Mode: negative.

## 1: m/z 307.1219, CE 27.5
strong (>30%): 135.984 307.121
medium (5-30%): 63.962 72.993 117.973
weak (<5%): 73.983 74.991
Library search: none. Tentative formulas, best first: C13H23O6S- (score 0.87, explains 91%). Under C13H23O6S-: assigned ions: 74.991 C2H3OS-, 72.993 C2HO3-.

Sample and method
Species named by the depositors: Coptis chinensis
Mass spectrometer: Q Exactive
Data set: Reference metabolome of Coptis chinensis, several tissues, redundant spectra removed
